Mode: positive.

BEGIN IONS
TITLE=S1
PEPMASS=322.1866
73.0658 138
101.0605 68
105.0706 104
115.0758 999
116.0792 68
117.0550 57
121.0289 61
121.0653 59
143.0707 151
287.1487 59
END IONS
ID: Likely formula C14H24O7 ([M+NH4]+, ion C14H28NO7+). Confidence 0.72. RT = 406 s.
Peak formulas, by exact mass: m/z 73.0658 C4H9O+; m/z 101.0605 C5H9O2+; m/z 105.0706 C8H9+; m/z 115.0758 C6H11O2+; m/z 117.0550 C5H9O3+; m/z 121.0289 C7H5O2+; m/z 121.0653 C8H9O+; m/z 287.1487 C14H23O6+ (H2O + NH3 lost)

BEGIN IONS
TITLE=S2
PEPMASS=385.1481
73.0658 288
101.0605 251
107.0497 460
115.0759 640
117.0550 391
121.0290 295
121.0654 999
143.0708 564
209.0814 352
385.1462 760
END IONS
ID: Fragments with one fitting formula: 121.0654 C8H9O+, 117.0550 C5H9O3+, 115.0759 C6H11O2+, 107.0497 C7H7O+, 101.0605 C5H9O2+, 73.0658 C4H9O+. RT = 397 s

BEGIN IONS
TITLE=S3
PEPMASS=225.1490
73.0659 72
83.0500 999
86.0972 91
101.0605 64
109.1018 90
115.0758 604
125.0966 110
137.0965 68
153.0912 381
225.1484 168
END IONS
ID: Ion formula probably C13H21O3+. Confidence 0.73. RT = 399 s.
Peak formulas, by exact mass: m/z 73.0659 C4H9O+ (C9H12O2 lost); m/z 83.0500 C5H7O+ (C8H14O2 lost); m/z 101.0605 C5H9O2+ (C8H12O lost); m/z 109.1018 C8H13+ (C5H8O3 lost); m/z 115.0758 C6H11O2+ (C7H10O lost); m/z 125.0966 C8H13O+ (C5H8O2 lost); m/z 137.0965 C9H13O+ (C4H8O2 lost); m/z 153.0912 C9H13O2+ (C4H8O lost); m/z 225.1484 C13H21O3+ precursor

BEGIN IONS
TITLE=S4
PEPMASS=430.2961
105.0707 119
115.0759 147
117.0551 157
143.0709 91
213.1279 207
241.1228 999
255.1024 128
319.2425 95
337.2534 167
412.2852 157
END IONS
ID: Ion formula probably C26H40NO4+. Confidence 0.89. RT = 409 s.
Peak formulas, by exact mass: m/z 105.0707 C8H9+; m/z 115.0759 C6H11O2+; m/z 117.0551 C5H9O3+; m/z 213.1279 C15H17O+; m/z 241.1228 C16H17O2+ (C10H23NO2 lost); m/z 319.2425 C24H31+ (C2H9NO4 lost); m/z 337.2534 C24H33O+ (C2H7NO3 lost); m/z 412.2852 C26H38NO3+ (H2O lost)

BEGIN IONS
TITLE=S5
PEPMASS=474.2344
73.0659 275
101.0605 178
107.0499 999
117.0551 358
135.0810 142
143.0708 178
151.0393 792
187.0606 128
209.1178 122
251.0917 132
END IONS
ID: Fragments with one fitting formula: 117.0551 C5H9O3+, 107.0499 C7H7O+, 101.0605 C5H9O2+, 73.0659 C4H9O+. RT = 408 s

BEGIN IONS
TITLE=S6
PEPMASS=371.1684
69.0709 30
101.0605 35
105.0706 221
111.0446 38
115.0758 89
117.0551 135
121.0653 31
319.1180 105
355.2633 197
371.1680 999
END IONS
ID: Fragments with one fitting formula: 117.0551 C5H9O3+, 111.0446 C6H7O2+, 105.0706 C8H9+, 101.0605 C5H9O2+, 69.0709 C5H9+. RT = 409 s

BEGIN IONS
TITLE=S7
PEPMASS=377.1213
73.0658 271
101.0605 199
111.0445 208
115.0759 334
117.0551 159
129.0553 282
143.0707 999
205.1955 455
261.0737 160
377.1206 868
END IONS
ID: Fragments with one fitting formula: 129.0553 C6H9O3+, 117.0551 C5H9O3+, 115.0759 C6H11O2+, 101.0605 C5H9O2+, 73.0658 C4H9O+. RT = 405 s

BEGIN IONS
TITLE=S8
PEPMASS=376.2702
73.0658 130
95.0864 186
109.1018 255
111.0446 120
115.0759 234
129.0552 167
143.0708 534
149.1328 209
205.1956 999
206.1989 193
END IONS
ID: Candidate ion formulas, none certain: C19H38NO6+, score 0.59. If C19H38NO6+: fragments: 205.1956 C15H25+, 149.1328 C11H17+, 129.0552 C6H9O3+, 115.0759 C6H11O2+, 111.0446 C6H7O2+, 109.1018 C8H13+, 95.0864 C7H11+, 73.0658 C4H9O+. RT = 408 s

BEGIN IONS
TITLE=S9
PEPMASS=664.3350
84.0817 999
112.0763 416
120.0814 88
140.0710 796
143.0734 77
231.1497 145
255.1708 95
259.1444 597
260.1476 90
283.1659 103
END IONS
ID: Fragments with one fitting formula: 120.0814 C8H10N+, 112.0763 C6H10NO+, 84.0817 C5H10N+. Possible markers: 84.0817 (lysine or pipecolate immonium). RT = 405 s

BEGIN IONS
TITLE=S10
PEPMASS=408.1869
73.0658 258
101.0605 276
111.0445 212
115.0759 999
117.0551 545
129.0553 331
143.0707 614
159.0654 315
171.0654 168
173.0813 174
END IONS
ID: Candidate ion formulas, none certain: C17H30NO10+, score 0.84. If C17H30NO10+: main product ions: 173.0813 C8H13O4+, 171.0654 C8H11O4+, 159.0654 C7H11O4+, 129.0553 C6H9O3+, 117.0551 C5H9O3+, 115.0759 C6H11O2+, 111.0445 C6H7O2+, 101.0605 C5H9O2+, 73.0658 C4H9O+. RT = 405 s

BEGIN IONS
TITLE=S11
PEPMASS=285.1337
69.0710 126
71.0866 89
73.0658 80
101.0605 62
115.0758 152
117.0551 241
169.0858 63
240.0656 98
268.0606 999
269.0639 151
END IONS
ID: Ion formula probably C14H21O6+. This ion alone may not settle the call. Some main peaks are unassigned, so the spectrum may be mixed. RT = 400 s

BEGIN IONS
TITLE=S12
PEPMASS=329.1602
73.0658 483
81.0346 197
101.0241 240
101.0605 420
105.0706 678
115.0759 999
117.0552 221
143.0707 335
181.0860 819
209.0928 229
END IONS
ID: Candidate ion formulas, none certain: C17H21N4O3+, score 0.43. Fragments with one fitting formula: 117.0552 C5H9O3+, 115.0759 C6H11O2+, 105.0706 C8H9+, 101.0605 C5H9O2+, 101.0241 C4H5O3+, 81.0346 C5H5O+, 73.0658 C4H9O+. RT = 397 s

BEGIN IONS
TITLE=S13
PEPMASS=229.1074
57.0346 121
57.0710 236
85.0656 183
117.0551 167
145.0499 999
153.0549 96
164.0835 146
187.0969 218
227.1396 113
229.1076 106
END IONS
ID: Candidate ion formulas, none certain: C11H17O5+, score 0.61. The first would be C11H16O5 as [M+H]+. If C11H17O5+: main product ions: 187.0969 C9H15O4+, 153.0549 C8H9O3+, 145.0499 C6H9O4+, 117.0551 C5H9O3+, 85.0656 C5H9O+, 57.0710 C4H9+, 57.0346 C3H5O+. Neutral losses: C2H2O to 187.0969. RT = 402 s

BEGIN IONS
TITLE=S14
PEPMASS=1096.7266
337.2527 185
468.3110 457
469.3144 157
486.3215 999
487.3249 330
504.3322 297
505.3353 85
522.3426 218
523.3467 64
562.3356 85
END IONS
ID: Likely formula C29H49NO8 ([2M+NH4]+, ion C58H102N3O16+). Likely class: Steroids and steroid derivatives. This ion alone may not settle the call. Confidence 0.83. RT = 403 s

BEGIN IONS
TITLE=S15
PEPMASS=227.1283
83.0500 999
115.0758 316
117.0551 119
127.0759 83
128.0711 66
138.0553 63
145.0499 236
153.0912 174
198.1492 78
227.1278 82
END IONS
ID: Ion formula probably C12H19O4+. Confidence 0.52. RT = 410 s.
Peak formulas, by exact mass: m/z 83.0500 C5H7O+ (C7H12O3 lost); m/z 115.0758 C6H11O2+ (C6H8O2 lost); m/z 117.0551 C5H9O3+ (C7H10O lost); m/z 127.0759 C7H11O2+ (C5H8O2 lost); m/z 145.0499 C6H9O4+ (C6H10 lost); m/z 153.0912 C9H13O2+ (C3H6O2 lost); m/z 227.1278 C12H19O4+ precursor

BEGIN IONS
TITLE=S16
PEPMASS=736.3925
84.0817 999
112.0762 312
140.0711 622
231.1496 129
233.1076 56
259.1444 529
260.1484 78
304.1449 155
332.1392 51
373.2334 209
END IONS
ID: Fragments with one fitting formula: 112.0762 C6H10NO+, 84.0817 C5H10N+. Possible markers: 84.0817 (lysine or pipecolate immonium). RT = 402 s

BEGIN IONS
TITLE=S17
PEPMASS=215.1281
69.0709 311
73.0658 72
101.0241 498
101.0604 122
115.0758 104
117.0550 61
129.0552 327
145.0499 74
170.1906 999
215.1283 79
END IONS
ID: Ion formula probably C11H19O4+. This spectrum alone may not be enough to confirm it. Confidence 0.82. RT = 404 s.
Chance of each structure for C11H18O4 [M+H]+: 3,3-dimethyl-1,5-dioxacycloundecane-6,11-dione, CC1(C)COC(=O)CCCCC(=O)OC1, p=0.13; 1,7-dioxacyclotridecane-8,13-dione, O=C1CCCCC(=O)OCCCCCO1, p=0.11; not listed, p=0.76
Peak formulas, by exact mass: m/z 69.0709 C5H9+ (C6H10O4 lost); m/z 73.0658 C4H9O+ (C7H10O3 lost); m/z 101.0241 C4H5O3+ (C7H14O lost); m/z 101.0604 C5H9O2+ (C6H10O2 lost); m/z 115.0758 C6H11O2+ (C5H8O2 lost); m/z 117.0550 C5H9O3+ (C6H10O lost); m/z 129.0552 C6H9O3+ (C5H10O lost); m/z 145.0499 C6H9O4+ (C5H10 lost); m/z 215.1283 C11H19O4+ precursor

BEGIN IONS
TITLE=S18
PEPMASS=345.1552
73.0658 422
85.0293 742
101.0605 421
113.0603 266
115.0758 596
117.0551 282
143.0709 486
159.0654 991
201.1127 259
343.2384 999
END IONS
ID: Fragments with one fitting formula: 117.0551 C5H9O3+, 113.0603 C6H9O2+, 101.0605 C5H9O2+, 85.0293 C4H5O2+, 73.0658 C4H9O+. RT = 397 s

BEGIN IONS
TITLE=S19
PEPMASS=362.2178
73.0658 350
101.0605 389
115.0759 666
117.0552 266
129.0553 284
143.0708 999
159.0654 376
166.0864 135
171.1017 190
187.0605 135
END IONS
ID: Candidate ion formulas, none certain: C17H32NO7+, score 0.80. If C17H32NO7+: assigned ions: 187.0605 C8H11O5+, 171.1017 C9H15O3+, 166.0864 C9H12NO2+, 159.0654 C7H11O4+, 129.0553 C6H9O3+, 117.0552 C5H9O3+, 115.0759 C6H11O2+, 101.0605 C5H9O2+, 73.0658 C4H9O+. RT = 401 s

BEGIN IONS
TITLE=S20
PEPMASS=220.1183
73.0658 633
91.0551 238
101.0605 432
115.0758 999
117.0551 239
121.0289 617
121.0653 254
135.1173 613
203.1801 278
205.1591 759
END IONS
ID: Fragments with one fitting formula: 117.0551 C5H9O3+, 101.0605 C5H9O2+, 91.0551 C7H7+, 73.0658 C4H9O+. Possible markers: 91.0551 (benzyl or tropylium). RT = 405 s

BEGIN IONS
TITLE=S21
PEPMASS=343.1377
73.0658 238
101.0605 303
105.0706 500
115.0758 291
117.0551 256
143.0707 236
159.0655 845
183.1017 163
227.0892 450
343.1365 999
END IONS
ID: Fragments with one fitting formula: 117.0551 C5H9O3+, 105.0706 C8H9+, 101.0605 C5H9O2+, 73.0658 C4H9O+. RT = 400 s

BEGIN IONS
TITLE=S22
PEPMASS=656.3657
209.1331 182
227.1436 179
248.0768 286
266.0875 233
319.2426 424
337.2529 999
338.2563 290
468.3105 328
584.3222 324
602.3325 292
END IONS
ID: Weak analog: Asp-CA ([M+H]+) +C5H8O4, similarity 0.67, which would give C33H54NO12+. RT = 410 s

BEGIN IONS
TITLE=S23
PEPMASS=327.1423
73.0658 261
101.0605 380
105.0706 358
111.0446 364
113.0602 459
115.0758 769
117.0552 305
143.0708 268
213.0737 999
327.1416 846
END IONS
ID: Fragments with one fitting formula: 117.0552 C5H9O3+, 115.0758 C6H11O2+, 113.0602 C6H9O2+, 111.0446 C6H7O2+, 105.0706 C8H9+, 101.0605 C5H9O2+, 73.0658 C4H9O+. RT = 406 s

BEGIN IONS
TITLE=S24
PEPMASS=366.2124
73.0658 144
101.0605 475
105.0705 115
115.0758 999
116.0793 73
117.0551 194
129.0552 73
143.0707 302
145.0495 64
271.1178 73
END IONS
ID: Candidate ion formulas, none certain: C16H32NO8+, score 0.82. The first would be C16H28O8 as [M+NH4]+. If C16H32NO8+: peaks explained: 271.1178 C13H19O6+, 145.0495 C6H9O4+, 129.0552 C6H9O3+, 117.0551 C5H9O3+, 115.0758 C6H11O2+, 105.0705 C8H9+, 101.0605 C5H9O2+, 73.0658 C4H9O+. RT = 404 s

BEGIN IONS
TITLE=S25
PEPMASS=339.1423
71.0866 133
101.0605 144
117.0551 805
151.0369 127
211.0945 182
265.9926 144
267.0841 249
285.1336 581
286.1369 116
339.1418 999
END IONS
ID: Candidate ion formulas, none certain: C15H24NaO7+, score 0.10. Fragments with one fitting formula: 117.0551 C5H9O3+, 101.0605 C5H9O2+, 71.0866 C5H11+. RT = 401 s

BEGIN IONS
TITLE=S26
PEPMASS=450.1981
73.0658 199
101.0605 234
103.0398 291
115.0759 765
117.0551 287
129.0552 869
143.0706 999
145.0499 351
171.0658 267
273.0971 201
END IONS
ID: Candidate ion formulas, none certain: C19H32NO11+, score 0.53. If C19H32NO11+: assigned ions: 273.0971 C12H17O7+, 171.0658 C8H11O4+, 145.0499 C6H9O4+, 129.0552 C6H9O3+, 117.0551 C5H9O3+, 115.0759 C6H11O2+, 103.0398 C4H7O3+, 101.0605 C5H9O2+, 73.0658 C4H9O+. RT = 407 s

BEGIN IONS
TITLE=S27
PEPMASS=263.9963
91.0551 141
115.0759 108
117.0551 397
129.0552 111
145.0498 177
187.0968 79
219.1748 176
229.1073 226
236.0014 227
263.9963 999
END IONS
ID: Neutral losses: CO to 236.0014. RT = 403 s

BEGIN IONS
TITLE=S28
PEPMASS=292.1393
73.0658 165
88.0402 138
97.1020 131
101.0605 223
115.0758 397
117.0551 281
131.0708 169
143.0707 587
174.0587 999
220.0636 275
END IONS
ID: Fragments with one fitting formula: 117.0551 C5H9O3+, 101.0605 C5H9O2+, 97.1020 C7H13+, 88.0402 C3H6NO2+, 73.0658 C4H9O+. RT = 403 s

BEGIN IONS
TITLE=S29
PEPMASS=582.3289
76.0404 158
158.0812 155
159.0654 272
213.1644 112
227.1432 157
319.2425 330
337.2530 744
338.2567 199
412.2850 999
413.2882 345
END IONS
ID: Fragments with one fitting formula: 76.0404 C2H6NO2+. RT = 408 s

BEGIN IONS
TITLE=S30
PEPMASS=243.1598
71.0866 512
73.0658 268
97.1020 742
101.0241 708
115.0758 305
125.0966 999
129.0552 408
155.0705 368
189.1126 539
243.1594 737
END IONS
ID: Neutral losses: C6H10O4 to 97.1020. Fragments with one fitting formula: 129.0552 C6H9O3+, 125.0966 C8H13O+, 101.0241 C4H5O3+, 97.1020 C7H13+, 73.0658 C4H9O+, 71.0866 C5H11+. RT = 396 s

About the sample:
Sample origin: Fusarium fujikuroi
Mass spectrometer: Q Exactive
Treatment: unconditioned medium control
Medium: high-nitrogen ICI medium (60 mM NH4NO3)
Material: culture extract
Title: Fusarium
Accession: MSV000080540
